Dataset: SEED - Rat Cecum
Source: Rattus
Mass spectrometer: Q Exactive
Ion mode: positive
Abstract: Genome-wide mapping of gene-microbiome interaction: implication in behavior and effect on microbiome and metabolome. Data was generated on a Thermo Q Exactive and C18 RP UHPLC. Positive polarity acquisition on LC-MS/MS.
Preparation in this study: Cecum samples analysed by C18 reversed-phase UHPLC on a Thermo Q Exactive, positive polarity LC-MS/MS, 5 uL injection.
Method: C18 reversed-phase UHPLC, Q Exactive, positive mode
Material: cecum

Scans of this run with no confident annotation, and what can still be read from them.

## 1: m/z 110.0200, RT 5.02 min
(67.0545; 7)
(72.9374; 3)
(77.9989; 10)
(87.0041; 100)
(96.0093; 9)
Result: Reads as magnesium adduct ion (MgC2H4N3O+). A better scan would help confirm this.

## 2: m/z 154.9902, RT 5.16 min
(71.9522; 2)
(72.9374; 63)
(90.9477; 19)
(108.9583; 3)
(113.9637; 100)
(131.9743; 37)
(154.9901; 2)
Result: Likely inorganic or metal-containing ion.

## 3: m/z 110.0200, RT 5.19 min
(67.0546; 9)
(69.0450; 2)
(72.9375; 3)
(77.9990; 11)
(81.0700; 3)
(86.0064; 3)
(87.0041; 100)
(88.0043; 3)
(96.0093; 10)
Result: Reads as magnesium adduct ion (MgC2H4N3O+). A better scan would help confirm this.

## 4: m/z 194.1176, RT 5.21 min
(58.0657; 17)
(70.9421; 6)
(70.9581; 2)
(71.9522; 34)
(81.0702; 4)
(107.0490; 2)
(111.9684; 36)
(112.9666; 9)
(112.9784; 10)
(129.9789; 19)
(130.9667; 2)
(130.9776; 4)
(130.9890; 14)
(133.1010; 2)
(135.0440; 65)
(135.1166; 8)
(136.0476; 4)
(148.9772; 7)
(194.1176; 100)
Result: Ion C11H16NO2+, likely [M]+ of C11H16NO2; structure open.

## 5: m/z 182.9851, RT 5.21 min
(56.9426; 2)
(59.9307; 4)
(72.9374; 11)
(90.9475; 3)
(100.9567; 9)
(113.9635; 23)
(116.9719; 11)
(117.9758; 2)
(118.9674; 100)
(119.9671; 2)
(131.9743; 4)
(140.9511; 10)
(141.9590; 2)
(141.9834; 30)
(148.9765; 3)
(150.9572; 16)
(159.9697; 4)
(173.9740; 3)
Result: Likely inorganic or metal-containing ion.

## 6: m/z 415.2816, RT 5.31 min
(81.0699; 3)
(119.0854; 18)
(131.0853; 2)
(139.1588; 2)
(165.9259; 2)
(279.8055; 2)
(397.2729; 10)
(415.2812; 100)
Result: Best ion formula, uncertain: C24H40NaO4+.
Peaks:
  81.0699 C6H9+
  119.0854 C9H11+
  131.0853 C10H11+
  415.2812 C24H40NaO4+ (precursor)
Ranked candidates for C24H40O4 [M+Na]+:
  0.11 epiplakinic acid F methyl ester, CCC=CC=CC=CCCCCCCCCC1(C)CC(C)(CC(=O)OC)OO1
  0.04 CCCCC1(C(O)C=CC2CCC(=O)C2CCCCCCCC(=O)O)CCC1
  0.85 something else

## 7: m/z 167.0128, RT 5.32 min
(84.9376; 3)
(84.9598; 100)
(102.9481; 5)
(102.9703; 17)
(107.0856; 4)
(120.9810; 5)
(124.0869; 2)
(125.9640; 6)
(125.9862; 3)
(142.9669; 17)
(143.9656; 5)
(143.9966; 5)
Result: Likely inorganic or metal-containing ion.

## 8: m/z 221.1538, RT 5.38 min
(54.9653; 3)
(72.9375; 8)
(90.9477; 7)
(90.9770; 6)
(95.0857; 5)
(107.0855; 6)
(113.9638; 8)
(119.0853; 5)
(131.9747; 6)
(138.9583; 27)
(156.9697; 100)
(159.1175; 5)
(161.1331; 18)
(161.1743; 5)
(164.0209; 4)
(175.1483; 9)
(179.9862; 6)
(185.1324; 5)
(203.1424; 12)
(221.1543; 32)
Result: Ion formula C14H21O2+; adduct and structure open. A better scan would help confirm this. Some main peaks are unassigned, so the spectrum may be mixed.

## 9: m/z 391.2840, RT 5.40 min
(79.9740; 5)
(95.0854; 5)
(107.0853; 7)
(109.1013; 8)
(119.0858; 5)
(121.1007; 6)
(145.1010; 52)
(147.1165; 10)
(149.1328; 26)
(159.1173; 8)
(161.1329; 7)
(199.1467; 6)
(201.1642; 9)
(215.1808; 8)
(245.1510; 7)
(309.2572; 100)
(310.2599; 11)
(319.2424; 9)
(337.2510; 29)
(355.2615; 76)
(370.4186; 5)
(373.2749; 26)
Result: [M+H]+ of C24H38O4; best candidate, uncertain: 12-Ketolithocholic acid, CC(CCC(=O)O)C1CCC2C3CCC4CC(O)CCC4(C)C3CC(=O)C12C. Likely class: Steroids and steroid derivatives.
Peaks:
  95.0854 C7H11+
  107.0853 C8H11+
  109.1013 C8H13+
  119.0858 C9H11+
  121.1007 C9H13+
  145.1010 C11H13+
  147.1165 C11H15+
  149.1328 C11H17+
  159.1173 C12H15+
  161.1329 C12H17+
  201.1642 C15H21+
  309.2572 C23H33+ (CH6O4 lost)
  319.2424 C24H31+ (H8O4 lost)
  373.2749 C24H37O3+ (H2O lost)
Ranked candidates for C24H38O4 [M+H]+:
  0.65 12-Ketolithocholic acid, CC(CCC(=O)O)C1CCC2C3CCC4CC(O)CCC4(C)C3CC(=O)C12C
  0.04 3beta-Hydroxy-11-oxo-5beta-cholan-24-oic Acid, CC(CCC(=O)O)C1CCC2C3CCC4CC(O)CCC4(C)C3C(=O)CC12C
  0.04 7beta-Hydroxy-12-oxo-5beta-cholan-24-oic Acid, CC(CCC(=O)O)C1CCC2C3C(O)CC4CCCCC4(C)C3CC(=O)C12C
  0.03 3a,7k-chenodeoxy-cholic-acid, CC(CCC(=O)O)C1CCC2C3C(=O)CC4CC(O)CCC4(C)C3CCC12C
  0.24 something else

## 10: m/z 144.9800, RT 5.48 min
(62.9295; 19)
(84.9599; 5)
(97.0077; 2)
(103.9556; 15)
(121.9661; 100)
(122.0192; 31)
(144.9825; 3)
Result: Likely inorganic or metal-containing ion.

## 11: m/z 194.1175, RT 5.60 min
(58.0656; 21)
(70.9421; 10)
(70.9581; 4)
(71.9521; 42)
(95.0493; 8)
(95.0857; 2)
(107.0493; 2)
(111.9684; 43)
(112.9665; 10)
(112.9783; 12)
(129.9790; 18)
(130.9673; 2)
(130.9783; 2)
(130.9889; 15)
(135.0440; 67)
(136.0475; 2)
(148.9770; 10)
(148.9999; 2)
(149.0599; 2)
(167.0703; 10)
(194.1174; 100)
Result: Ion C11H16NO2+, likely [M]+ of C11H16NO2; structure open.

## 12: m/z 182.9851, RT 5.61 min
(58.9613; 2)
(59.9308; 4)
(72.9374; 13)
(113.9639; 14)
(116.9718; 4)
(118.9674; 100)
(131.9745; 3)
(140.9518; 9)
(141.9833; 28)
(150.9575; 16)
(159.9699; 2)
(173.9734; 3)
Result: Likely inorganic or metal-containing ion.

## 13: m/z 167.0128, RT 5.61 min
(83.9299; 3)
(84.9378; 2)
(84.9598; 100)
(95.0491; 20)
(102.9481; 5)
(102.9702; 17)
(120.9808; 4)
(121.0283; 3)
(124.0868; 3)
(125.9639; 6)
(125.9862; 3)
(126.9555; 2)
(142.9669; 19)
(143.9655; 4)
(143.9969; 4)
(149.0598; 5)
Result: Likely inorganic or metal-containing ion.

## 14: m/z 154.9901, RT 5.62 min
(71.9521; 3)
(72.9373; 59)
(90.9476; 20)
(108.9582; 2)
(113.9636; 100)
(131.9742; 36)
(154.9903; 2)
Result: Likely inorganic or metal-containing ion.

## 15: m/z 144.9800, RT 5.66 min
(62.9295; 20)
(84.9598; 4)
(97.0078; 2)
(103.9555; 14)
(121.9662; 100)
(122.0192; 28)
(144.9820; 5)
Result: Likely inorganic or metal-containing ion.

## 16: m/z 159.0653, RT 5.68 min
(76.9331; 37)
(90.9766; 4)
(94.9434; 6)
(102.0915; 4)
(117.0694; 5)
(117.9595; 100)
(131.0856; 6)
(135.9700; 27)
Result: Likely inorganic or metal-containing ion.

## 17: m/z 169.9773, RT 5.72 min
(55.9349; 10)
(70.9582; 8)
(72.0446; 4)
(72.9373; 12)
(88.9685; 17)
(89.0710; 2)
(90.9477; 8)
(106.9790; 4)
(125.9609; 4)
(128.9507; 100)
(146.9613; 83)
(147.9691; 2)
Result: Likely inorganic or metal-containing ion.

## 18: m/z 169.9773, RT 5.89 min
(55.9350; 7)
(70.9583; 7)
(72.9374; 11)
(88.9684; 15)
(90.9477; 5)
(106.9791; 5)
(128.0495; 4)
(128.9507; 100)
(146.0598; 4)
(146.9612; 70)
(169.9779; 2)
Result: Likely inorganic or metal-containing ion.

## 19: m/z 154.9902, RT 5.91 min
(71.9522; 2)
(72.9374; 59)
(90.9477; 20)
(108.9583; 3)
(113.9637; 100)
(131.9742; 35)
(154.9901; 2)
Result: Likely inorganic or metal-containing ion.

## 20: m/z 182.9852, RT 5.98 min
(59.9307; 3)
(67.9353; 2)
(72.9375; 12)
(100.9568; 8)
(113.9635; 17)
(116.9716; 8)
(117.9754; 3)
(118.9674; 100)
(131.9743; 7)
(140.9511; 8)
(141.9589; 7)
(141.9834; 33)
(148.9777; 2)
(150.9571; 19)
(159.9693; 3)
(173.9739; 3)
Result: Likely inorganic or metal-containing ion.

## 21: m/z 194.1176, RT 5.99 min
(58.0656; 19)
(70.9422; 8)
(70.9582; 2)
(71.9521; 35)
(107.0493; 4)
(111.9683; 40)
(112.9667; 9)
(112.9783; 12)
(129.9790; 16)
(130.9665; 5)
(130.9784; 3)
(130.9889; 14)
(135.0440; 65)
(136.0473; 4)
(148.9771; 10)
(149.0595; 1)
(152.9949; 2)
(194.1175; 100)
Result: Ion C11H16NO2+, likely [M]+ of C11H16NO2; structure open.

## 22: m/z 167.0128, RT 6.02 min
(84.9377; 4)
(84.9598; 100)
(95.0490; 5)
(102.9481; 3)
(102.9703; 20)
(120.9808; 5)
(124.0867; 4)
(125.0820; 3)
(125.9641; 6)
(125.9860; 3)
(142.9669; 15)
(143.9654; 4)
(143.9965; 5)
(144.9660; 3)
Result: Likely inorganic or metal-containing ion.
